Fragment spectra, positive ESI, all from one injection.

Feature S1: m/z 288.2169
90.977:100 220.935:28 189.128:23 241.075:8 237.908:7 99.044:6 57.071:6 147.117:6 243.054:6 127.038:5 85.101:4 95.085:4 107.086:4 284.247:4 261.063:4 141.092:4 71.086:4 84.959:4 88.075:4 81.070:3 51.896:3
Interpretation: Ion formula probably C15H30NO4+. A better scan would help confirm this. Some main peaks are unassigned, so the spectrum may be mixed. Observed at 79 s.

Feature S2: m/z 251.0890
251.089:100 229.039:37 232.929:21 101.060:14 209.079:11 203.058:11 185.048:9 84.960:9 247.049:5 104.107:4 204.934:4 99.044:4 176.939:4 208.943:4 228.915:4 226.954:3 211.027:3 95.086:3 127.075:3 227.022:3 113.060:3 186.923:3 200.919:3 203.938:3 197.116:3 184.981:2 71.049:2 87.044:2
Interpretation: Neutral losses: C2H2O to 209.079. Ion formula probably C11H16NaO5+. A better scan would help confirm this. Observed at 81 s.

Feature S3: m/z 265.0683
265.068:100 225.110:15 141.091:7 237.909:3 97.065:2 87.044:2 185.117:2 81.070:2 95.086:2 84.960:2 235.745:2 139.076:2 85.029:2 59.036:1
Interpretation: The ion is C11H14NaO6+. This ion alone may not settle the call. Observed at 80 s.

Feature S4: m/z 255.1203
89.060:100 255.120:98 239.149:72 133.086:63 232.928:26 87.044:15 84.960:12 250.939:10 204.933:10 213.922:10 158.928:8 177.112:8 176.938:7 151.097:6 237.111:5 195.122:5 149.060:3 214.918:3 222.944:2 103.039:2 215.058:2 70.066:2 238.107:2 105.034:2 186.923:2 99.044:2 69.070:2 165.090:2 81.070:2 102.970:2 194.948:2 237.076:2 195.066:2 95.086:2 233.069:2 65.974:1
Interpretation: Ion C11H20NaO5+, likely [M+Na]+ of C11H20O5; structure open. A better scan would help confirm this. Confidence 0.75. Observed at 78 s.

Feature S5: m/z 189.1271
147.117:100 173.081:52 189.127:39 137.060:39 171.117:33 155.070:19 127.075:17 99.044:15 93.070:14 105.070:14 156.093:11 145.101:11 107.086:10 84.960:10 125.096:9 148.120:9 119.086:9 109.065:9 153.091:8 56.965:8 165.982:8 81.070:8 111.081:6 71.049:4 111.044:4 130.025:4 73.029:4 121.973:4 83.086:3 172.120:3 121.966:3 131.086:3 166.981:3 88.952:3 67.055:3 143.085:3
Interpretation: Neutral losses: H2O to 171.117, C2H2O to 147.117. Fragments: 171.117 C13H15+, 147.117 C11H15+. Ion formula probably C13H17O+. Confidence 0.78. Observed at 79 s.

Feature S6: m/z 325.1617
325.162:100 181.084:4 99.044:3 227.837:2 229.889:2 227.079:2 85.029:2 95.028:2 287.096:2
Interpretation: The ion is C15H26NaO6+. A better scan would help confirm this. Observed at 76 s.

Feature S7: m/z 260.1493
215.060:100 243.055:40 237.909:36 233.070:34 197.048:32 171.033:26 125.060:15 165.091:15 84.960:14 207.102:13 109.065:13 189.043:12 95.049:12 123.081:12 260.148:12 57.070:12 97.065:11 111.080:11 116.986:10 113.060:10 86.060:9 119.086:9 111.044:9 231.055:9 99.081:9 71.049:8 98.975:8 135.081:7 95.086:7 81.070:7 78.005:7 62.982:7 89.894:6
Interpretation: Neutral losses: C8H13NO5 to 57.070. Ion formula probably C12H22NO5+. A better scan would help confirm this. Some main peaks are unassigned, so the spectrum may be mixed. Observed at 81 s.

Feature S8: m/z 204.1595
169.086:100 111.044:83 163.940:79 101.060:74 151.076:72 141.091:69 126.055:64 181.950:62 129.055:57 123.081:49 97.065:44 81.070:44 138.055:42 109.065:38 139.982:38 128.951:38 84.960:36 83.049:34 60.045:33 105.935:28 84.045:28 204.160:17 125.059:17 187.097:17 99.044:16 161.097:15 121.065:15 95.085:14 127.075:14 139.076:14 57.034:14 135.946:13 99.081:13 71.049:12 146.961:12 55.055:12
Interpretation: Ion formula probably C10H22NO3+. Some main peaks are unassigned, so the spectrum may be mixed. Observed at 71 s.

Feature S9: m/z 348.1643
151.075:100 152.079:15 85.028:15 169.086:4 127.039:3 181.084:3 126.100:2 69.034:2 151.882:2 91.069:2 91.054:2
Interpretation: Fragments: 169.086 C9H13O3+, 151.075 C9H11O2+, 85.028 C4H5O2+. Likely COc1cc(CCO)ccc1OC1OC(CO)C(O)C(O)C1O or a close isomer (C15H22O8, [M+NH4]+). Class: Organooxygen compounds. Confidence 0.80. Observed at 74 s.
Possible structures for C15H22O8 [M+NH4]+ (probability): 0.12 COc1cc(CCO)ccc1OC1OC(CO)C(O)C(O)C1O; 0.08 COc1cc(CCOC2OC(CO)C(O)C(O)C2O)ccc1O; 0.03 COc1ccc(CCO)cc1OC1OC(CO)C(O)C(O)C1O (in silico); 0.77 something else

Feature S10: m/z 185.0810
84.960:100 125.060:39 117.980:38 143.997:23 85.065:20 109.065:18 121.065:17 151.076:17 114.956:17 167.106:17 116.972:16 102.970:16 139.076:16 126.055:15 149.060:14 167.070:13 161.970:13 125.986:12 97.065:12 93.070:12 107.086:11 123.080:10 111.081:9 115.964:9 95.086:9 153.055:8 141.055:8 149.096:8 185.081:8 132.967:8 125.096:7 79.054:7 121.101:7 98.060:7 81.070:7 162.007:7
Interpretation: Neutral losses: 2 H2O to 149.060, CH2O2 to 139.076, C2H4O2 to 125.060, CH2O2 + H2O to 121.065. Fragment formulas: 125.060 C7H9O2+, 121.065 C8H9O+, 109.065 C7H9O+, 85.065 C5H9O+. Ion C9H13O4+, likely [M+H]+ of C9H12O4; structure open. Some main peaks are unassigned, so the spectrum may be mixed. Observed at 71 s.

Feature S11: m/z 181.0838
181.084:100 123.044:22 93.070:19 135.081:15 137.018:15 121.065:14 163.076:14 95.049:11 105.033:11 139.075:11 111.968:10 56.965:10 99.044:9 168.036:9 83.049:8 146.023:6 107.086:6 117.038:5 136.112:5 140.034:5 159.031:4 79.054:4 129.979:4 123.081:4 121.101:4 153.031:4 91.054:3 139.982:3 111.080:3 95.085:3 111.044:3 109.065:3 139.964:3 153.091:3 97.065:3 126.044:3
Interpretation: Ion formula probably C8H14NaO3+. A better scan would help confirm this. Observed at 81 s.

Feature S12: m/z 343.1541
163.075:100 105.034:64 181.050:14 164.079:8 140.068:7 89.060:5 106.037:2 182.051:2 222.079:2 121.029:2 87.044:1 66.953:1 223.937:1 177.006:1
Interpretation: Peaks explained: 181.050 C9H9O4+, 163.075 C10H11O2+, 105.034 C7H5O+. Tentatively Di(propylene glycol) dibenzoate, CC(COCC(C)OC(=O)c1ccccc1)OC(=O)c1ccccc1 (C20H22O5, [M+H]+). Class: Benzene and substituted derivatives. Confidence 0.60. Observed at 75 s.
Possible structures for C20H22O5 [M+H]+ (probability): 0.60 Di(propylene glycol) dibenzoate, CC(COCC(C)OC(=O)c1ccccc1)OC(=O)c1ccccc1; 0.11 2-(2-benzoyloxypropoxy)propyl benzoate, CC(COC(=O)c1ccccc1)OCC(C)OC(=O)c1ccccc1; 0.10 3-(3-benzoyloxypropoxy)propyl benzoate, O=C(OCCCOCCCOC(=O)c1ccccc1)c1ccccc1; 0.09 2-(1-benzoyloxypropan-2-yloxy)propyl benzoate, CC(COC(=O)c1ccccc1)OC(C)COC(=O)c1ccccc1; 0.10 something else

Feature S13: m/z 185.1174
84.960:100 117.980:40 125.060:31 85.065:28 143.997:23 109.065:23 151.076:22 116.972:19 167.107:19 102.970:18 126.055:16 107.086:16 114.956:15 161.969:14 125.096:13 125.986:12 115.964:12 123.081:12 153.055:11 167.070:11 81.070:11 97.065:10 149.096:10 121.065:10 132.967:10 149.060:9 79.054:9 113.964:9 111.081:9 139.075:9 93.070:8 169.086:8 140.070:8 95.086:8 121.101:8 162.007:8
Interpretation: Neutral losses: H2O to 167.107, 2 H2O to 149.096, C2H4O2 to 125.096. Fragment formulas: 125.060 C7H9O2+, 109.065 C7H9O+, 85.065 C5H9O+. Ion C10H17O3+, likely [M+H]+ of C10H16O3; structure open. Some main peaks are unassigned, so the spectrum may be mixed. Observed at 74 s.

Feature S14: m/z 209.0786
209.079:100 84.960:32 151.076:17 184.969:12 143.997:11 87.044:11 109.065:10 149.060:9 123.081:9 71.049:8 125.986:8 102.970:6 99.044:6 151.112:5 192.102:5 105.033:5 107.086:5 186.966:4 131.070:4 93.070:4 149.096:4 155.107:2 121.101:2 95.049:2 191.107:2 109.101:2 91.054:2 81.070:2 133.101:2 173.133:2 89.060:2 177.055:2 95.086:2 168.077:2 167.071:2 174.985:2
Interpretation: The ion is C9H14NaO4+. This ion alone may not settle the call. Observed at 80 s.

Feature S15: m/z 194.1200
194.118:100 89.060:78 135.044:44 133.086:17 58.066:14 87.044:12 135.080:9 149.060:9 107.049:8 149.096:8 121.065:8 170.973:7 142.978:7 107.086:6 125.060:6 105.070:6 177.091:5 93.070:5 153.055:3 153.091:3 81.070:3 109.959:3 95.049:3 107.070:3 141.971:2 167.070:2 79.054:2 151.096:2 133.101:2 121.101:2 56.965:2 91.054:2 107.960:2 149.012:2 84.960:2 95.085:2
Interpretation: Fragments: 135.044 C8H7O2+, 87.044 C4H7O2+, 58.066 C3H8N+. Ion C11H16NO2+, likely [M+H]+ of C11H15NO2; structure open. Confidence 0.85. Observed at 78 s.

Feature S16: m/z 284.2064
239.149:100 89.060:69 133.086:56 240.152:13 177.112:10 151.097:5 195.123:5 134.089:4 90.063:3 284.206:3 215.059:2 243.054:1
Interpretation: Neutral losses: C2H7N to 239.149. Fragment formulas: 239.149 C10H23O6+, 133.086 C6H13O3+, 89.060 C4H9O2+. Tentatively 3,6,9,12,15-Pentaoxaheptadecan-1-ol, CCOCCOCCOCCOCCOCCO (C12H26O6, [M+NH4]+). Class: Organooxygen compounds. Confidence 0.55. Observed at 75 s.
Possible structures for C12H26O6 [M+NH4]+ (probability): 0.55 3,6,9,12,15-Pentaoxaheptadecan-1-ol, CCOCCOCCOCCOCCOCCO; 0.45 something else

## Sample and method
Organism or sample type: Homo sapiens
Mass spectrometer: Q Exactive
Study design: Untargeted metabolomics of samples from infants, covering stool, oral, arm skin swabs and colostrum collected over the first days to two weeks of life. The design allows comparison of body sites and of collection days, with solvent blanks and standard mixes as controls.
Extract: ethanol-water (9:1)
Material: arm skin swab
Method: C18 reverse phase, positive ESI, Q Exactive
Time: day 6
Accession: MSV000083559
